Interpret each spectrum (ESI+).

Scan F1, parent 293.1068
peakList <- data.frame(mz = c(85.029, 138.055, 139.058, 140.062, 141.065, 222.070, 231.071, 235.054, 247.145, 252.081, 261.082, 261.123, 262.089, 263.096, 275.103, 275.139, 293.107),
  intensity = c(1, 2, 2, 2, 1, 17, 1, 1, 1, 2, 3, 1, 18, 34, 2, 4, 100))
Fragments with one fitting formula: 138.055 C7H8NO2+. tR 150 s.

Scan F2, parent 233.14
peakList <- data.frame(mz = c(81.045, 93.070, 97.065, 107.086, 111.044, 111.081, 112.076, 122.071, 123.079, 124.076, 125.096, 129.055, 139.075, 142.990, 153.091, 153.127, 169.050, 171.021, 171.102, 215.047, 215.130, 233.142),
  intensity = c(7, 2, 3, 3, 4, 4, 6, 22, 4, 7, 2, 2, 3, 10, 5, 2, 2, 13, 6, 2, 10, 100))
Fragments with one fitting formula: 171.102 C9H15O3+, 129.055 C6H9O3+, 125.096 C8H13O+, 124.076 C7H10NO+, 122.071 C6H8N3+, 112.076 C6H10NO+, 111.081 C7H11O+, 97.065 C6H9O+, 81.045 C4H5N2+. tR 151 s.

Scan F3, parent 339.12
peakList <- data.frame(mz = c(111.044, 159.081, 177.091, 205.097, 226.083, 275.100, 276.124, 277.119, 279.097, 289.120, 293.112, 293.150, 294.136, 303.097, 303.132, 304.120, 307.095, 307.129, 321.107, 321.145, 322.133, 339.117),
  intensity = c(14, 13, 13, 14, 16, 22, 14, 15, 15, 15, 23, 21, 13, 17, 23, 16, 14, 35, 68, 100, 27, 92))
Fragments with one fitting formula: 111.044 C6H7O2+. tR 153 s.

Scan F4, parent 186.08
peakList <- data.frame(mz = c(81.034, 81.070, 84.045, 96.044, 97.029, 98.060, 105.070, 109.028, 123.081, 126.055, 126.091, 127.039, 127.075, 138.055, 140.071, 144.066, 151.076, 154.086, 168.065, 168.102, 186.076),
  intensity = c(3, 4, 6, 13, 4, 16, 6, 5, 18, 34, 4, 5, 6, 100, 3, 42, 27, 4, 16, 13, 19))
Fragments with one fitting formula: 123.081 C8H11O+, 105.070 C8H9+. tR 154 s.

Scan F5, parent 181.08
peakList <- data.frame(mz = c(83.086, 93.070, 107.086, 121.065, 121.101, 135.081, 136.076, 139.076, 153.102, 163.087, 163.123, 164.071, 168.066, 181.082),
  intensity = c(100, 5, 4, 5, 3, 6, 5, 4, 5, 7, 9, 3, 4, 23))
No annotation. tR 155 s.

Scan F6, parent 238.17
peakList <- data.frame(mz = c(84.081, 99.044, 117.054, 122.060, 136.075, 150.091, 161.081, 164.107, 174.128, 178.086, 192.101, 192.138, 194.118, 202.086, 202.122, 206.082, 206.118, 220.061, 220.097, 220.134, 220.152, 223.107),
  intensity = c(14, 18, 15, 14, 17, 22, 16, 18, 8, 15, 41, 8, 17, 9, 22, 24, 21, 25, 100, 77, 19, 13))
Unassigned. tR 166 s.

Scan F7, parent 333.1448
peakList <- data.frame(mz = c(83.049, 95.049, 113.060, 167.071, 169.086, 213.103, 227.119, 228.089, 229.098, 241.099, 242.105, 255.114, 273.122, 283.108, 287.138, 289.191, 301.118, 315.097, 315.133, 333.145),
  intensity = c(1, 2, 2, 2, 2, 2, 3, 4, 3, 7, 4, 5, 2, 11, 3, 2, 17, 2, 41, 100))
Fragments with one fitting formula: 167.071 C9H11O3+. tR 169 s.

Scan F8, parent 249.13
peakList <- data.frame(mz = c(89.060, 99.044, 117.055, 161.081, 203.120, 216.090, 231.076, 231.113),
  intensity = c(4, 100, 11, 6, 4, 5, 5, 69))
No annotation. tR 176 s.

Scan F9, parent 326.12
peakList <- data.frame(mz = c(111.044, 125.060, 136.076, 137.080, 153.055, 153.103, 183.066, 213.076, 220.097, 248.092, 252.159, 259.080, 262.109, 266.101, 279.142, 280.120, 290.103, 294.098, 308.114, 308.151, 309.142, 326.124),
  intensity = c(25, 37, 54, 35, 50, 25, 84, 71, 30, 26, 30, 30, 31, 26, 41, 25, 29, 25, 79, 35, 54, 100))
Fragments with one fitting formula: 153.055 C8H9O3+, 136.076 C8H10NO+, 125.060 C7H9O2+, 111.044 C6H7O2+. Often a marker: 136.076 (tyrosine immonium); isomers are possible. tR 182 s.

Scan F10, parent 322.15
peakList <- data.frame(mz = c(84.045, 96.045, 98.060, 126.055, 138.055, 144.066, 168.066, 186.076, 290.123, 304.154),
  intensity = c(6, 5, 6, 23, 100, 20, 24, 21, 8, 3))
Fragments with one fitting formula: 144.066 C6H10NO3+, 126.055 C6H8NO2+, 98.060 C5H8NO+, 96.045 C5H6NO+, 84.045 C4H6NO+. tR 183 s.

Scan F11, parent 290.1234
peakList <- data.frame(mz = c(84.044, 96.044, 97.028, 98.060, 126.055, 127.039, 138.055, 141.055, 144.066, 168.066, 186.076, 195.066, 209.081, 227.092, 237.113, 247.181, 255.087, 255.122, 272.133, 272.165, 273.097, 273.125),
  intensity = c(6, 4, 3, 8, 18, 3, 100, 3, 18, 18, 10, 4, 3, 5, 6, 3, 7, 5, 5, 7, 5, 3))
Fragments with one fitting formula: 168.066 C8H10NO3+, 144.066 C6H10NO3+, 138.055 C7H8NO2+, 126.055 C6H8NO2+, 98.060 C5H8NO+, 84.044 C4H6NO+. tR 185 s.

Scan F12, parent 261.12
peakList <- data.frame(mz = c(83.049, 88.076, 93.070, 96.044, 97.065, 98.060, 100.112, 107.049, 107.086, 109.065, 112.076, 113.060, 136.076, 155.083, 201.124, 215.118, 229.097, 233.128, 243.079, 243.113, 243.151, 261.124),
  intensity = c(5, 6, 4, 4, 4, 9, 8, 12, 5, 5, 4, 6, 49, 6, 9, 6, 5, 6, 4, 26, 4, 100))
Fragments with one fitting formula: 136.076 C8H10NO+, 113.060 C6H9O2+, 112.076 C6H10NO+, 109.065 C7H9O+, 107.086 C8H11+, 107.049 C7H7O+, 100.112 C6H14N+, 98.060 C5H8NO+, 97.065 C6H9O+, 96.044 C5H6NO+, 93.070 C7H9+, 88.076 C4H10NO+, 83.049 C5H7O+. Often a marker: 136.076 (tyrosine immonium); isomers are possible. tR 185 s.

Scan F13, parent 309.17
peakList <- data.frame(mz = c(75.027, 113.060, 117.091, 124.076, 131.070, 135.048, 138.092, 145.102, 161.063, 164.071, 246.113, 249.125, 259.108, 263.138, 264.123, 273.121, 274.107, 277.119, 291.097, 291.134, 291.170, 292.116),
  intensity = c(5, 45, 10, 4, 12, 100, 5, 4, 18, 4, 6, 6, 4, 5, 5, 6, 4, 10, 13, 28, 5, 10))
Fragments with one fitting formula: 138.092 C8H12NO+, 131.070 C6H11O3+, 117.091 C6H13O2+, 113.060 C6H9O2+. tR 192 s.

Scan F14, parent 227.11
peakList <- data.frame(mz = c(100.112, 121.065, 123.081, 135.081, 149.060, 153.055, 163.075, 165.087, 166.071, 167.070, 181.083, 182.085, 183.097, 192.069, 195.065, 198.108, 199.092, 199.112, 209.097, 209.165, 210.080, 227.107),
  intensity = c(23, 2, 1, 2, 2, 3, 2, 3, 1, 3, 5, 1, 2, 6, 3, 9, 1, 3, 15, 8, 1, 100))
Fragments with one fitting formula: 135.081 C9H11O+, 123.081 C8H11O+, 121.065 C8H9O+. tR 193 s.

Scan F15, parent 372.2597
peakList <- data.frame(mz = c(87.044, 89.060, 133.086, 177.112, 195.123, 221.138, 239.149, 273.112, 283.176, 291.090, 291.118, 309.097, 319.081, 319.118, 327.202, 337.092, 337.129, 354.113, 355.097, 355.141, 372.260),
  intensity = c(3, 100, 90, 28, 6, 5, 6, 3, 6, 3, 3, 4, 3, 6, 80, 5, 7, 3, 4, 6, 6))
Fragments with one fitting formula: 133.086 C6H13O3+, 89.060 C4H9O2+. Often a marker: 133.086 (polyethylene glycol unit), 89.060 (polyethylene glycol unit); isomers are possible. tR 194 s.

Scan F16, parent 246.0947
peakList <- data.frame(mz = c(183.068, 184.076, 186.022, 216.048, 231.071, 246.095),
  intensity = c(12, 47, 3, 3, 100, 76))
Unknown. tR 203 s.

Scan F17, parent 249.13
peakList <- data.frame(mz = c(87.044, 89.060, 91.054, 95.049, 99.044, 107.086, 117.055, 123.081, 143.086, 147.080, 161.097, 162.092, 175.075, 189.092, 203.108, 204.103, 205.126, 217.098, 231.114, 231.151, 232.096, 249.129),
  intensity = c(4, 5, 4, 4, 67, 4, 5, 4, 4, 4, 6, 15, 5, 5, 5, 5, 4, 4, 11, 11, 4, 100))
Fragments with one fitting formula: 143.086 C11H11+, 123.081 C8H11O+, 107.086 C8H11+, 95.049 C6H7O+, 91.054 C7H7+. tR 211 s.

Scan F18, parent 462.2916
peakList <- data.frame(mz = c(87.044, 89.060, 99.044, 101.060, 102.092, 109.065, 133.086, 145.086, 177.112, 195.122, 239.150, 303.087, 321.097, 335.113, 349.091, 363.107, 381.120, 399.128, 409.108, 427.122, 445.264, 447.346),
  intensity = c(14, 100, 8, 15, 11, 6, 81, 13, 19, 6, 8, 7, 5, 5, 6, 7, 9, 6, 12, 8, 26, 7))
Fragments with one fitting formula: 145.086 C7H13O3+, 133.086 C6H13O3+, 109.065 C7H9O+, 102.092 C5H12NO+, 101.060 C5H9O2+, 99.044 C5H7O2+, 89.060 C4H9O2+, 87.044 C4H7O2+. Often a marker: 133.086 (polyethylene glycol unit), 89.060 (polyethylene glycol unit); isomers are possible. tR 216 s.

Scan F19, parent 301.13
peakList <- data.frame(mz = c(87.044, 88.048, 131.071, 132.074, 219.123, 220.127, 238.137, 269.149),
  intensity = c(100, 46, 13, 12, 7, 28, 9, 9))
Fragments with one fitting formula: 131.071 C6H11O3+, 87.044 C4H7O2+. tR 219 s.

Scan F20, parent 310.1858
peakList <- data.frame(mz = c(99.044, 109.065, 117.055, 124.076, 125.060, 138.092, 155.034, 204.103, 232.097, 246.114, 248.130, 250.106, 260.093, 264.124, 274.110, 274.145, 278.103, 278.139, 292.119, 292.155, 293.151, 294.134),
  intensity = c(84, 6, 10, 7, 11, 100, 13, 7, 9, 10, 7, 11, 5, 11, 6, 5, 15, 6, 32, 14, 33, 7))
Fragments with one fitting formula: 138.092 C8H12NO+, 117.055 C5H9O3+, 109.065 C7H9O+, 99.044 C5H7O2+. tR 244 s.

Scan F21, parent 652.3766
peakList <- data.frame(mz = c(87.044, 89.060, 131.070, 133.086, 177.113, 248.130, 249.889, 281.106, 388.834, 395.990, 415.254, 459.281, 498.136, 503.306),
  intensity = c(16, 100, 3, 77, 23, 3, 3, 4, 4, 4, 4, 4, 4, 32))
Fragments with one fitting formula: 133.086 C6H13O3+, 89.060 C4H9O2+, 87.044 C4H7O2+. Often a marker: 133.086 (polyethylene glycol unit), 89.060 (polyethylene glycol unit); isomers are possible. tR 253 s.

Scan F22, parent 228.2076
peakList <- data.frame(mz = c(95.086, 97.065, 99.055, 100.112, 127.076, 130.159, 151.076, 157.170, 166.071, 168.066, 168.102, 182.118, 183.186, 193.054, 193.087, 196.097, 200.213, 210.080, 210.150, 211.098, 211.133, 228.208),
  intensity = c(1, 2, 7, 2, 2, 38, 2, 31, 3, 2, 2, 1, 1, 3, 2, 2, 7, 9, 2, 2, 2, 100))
Fragments with one fitting formula: 157.170 C9H21N2+, 130.159 C8H20N+, 99.055 C4H7N2O+. tR 257 s.

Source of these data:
Source given for the study: environmental samples
Instrument: Q Exactive
Run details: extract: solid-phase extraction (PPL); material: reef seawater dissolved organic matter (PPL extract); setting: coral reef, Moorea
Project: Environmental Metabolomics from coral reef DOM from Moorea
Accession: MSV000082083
